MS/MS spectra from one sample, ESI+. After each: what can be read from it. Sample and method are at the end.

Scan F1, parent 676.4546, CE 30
86.0964 | 2
184.0732 | 100 = C5H15NO4P+
185.0765 | 2
676.4495 | 3 = C35H67NO9P+ precursor
ID: Ion C35H67NO9P+, likely [M+H]+ of C35H66NO9P; structure open. Likely class: Glycerophospholipids. Confidence 0.87. tR 3.9 min.

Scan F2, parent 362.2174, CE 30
88.1120 | 48
97.0646 | 40 = C6H9O+
99.0439 | 100 = C5H7O2+
139.1110 | 33 = C9H15O+
251.3151 | 32
ID: Ion formula probably C17H32NO7+. Confidence 0.62. tR 3.9 min.

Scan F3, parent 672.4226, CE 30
86.0966 | 4
89.0595 | 12
109.1012 | 2
123.1162 | 2
133.0857 | 10
177.1123 | 3
184.0520 | 3
184.0733 | 100 = C5H15NO4P+
202.1082 | 3
216.1230 | 3
489.3597 | 3
509.1946 | 2
605.9658 | 2
613.3300 | 2
672.4146 | 3 = C35H63NO9P+ precursor
ID: Ion C35H63NO9P+, likely [M+H]+ of C35H62NO9P; structure open. Likely class: Glycerophospholipids. Confidence 0.84. The spectrum may be mixed. tR 3.9 min.

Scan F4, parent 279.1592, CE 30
84.0184 | 3
123.0813 | 3
135.1281 | 4
149.0232 | 100 = C8H5O3+ (C8H18O lost)
ID: Ion C16H23O4+, likely [M+H]+ of C16H22O4; structure open. Likely class: Benzene and substituted derivatives. Confidence 0.74. tR 3.9 min.
Chance of each structure for C16H22O4 [M+H]+: Dibutyl phthalate, CCCCOC(=O)c1ccccc1C(=O)OCCCC, p=0.26; Diisobutyl phthalate, CC(C)COC(=O)c1ccccc1C(=O)OCC(C)C, p=0.07; Octyl hydrogen phthalate, CCCCCCCCOC(=O)c1ccccc1C(=O)O, p=0.05; something else, p=0.62

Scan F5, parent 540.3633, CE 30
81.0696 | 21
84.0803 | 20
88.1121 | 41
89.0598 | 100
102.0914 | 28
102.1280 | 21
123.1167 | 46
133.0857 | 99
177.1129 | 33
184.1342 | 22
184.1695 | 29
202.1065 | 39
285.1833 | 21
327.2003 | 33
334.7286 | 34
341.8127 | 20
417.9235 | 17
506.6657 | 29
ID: Formula candidates: C28H50N3O7+ (71% of fragment height). Low-mass fragments fit 133.0857 C6H13O3+, 123.1167 C9H15+, 102.1280 C6H16N+, 102.0914 C5H12NO+, 89.0598 C4H9O2+, 88.1121 C5H14N+, 84.0803 C5H10N+, 81.0696 C6H9+. Possible markers: 133.0857 (polyethylene glycol unit), 89.0598 (polyethylene glycol unit), 84.0803 (lysine or pipecolate immonium). The spectrum may be mixed. tR 3.9 min.

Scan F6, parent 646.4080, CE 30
86.0967 | 4
137.9913 | 3
184.0520 | 4
184.0732 | 100 = C5H15NO4P+
474.2870 | 3
505.3866 | 8 = C31H53O5+ (C2H8NO4P lost)
646.4110 | 9 = C33H61NO9P+ precursor
ID: Ion formula probably C33H61NO9P+. A better scan would help confirm this. Confidence 0.71. tR 3.9 min.

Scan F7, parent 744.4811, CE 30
86.0967 | 3
124.9991 | 2
151.9149 | 2
184.0732 | 100 = C5H15NO4P+
185.0780 | 4
263.0664 | 2
481.2009 | 3
509.9387 | 3
561.4105 | 2
ID: Likely the lipid PS 33:3 (C39H70NO10P, [M+H]+). Confidence 0.87. tR 3.9 min.

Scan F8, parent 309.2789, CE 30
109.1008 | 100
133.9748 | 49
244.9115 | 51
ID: Ion formula probably C20H37O2+. The spectrum may be mixed. tR 3.9 min.

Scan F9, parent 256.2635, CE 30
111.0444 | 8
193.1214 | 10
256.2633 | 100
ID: Ion formula probably C16H34NO+. Possibly formed in the source. tR 3.9 min.

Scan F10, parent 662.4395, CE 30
86.0964 | 2
184.0732 | 100 = C5H15NO4P+
185.0764 | 5
186.0778 | 2
662.4342 | 4 = C34H65NO9P+ precursor
ID: Likely the lipid PS O-28:2 (C34H64NO9P, [M+H]+). Confidence 0.74. tR 3.9 min.

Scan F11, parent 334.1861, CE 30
52.9095 | 38
69.0698 | 34 = C5H9+
97.0648 | 100 = C6H9O+
101.0595 | 98 = C5H9O2+
113.0597 | 99 = C6H9O2+
118.0995 | 31
197.9090 | 33
ID: The ion is C15H28NO7+. A better scan would help confirm this. Confidence 0.92. tR 3.9 min.

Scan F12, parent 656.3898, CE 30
84.0808 | 12 = C5H10N+
86.0965 | 15 = C5H12N+
88.1122 | 9 = C5H14N+
102.1277 | 6 = C6H16N+
146.9817 | 19 = C2H5NaO4P+
166.1588 | 15 = C11H20N+
168.2011 | 7
235.1292 | 7 = C12H20NaO3+
451.3403 | 8 = C27H47O5+
473.3234 | 100
597.3165 | 58 = C29H51NaO9P+ (C3H9N lost)
637.4374 | 8
656.3887 | 23 = C32H60NNaO9P+ precursor
ID: A weak lead: PC 24:2;O, C32H60NO9P, [M+Na]+. Confidence 0.58. tR 3.9 min.

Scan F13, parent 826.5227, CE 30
124.9998 | 2
184.0732 | 100 = C5H15NO4P+
185.0768 | 3
200.9777 | 1
494.3872 | 1
826.5109 | 3
ID: Ion formula probably C44H77NO11P+. Confidence 0.57. tR 3.9 min.

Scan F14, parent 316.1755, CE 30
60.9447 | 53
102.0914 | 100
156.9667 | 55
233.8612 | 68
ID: Ion formula probably C15H26NO6+. A better scan would help confirm this. The spectrum may be mixed. tR 3.9 min.

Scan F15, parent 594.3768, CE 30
88.1119 | 14 = C5H14N+
90.1093 | 8
103.0935 | 8
123.1173 | 13 = C9H15+
134.8598 | 8
184.0732 | 100 = C5H15NO4P+
311.1594 | 9
327.2908 | 55
337.0207 | 8
435.3456 | 15 = C27H47O4+ (C2H10NO5P lost)
450.0969 | 7
453.3603 | 9
594.3818 | 16 = C29H57NO9P+ precursor
ID: Ion formula probably C29H57NO9P+. A better scan would help confirm this. Confidence 0.84. tR 3.9 min.

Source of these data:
Organism: Caenorhabditis elegans
Mass spectrometer: Thermo Orbitrap ID-X Tribrid
Time: day 1 adult
Medium: NGM plates with OP50, 51 mM NaCl
Genotype: osm-8(dr170) mutant
Material: whole worms (day 1 adults)
Method: positive mode lipidomics, C18
Run details: sample source: C.Elegans tissue
Data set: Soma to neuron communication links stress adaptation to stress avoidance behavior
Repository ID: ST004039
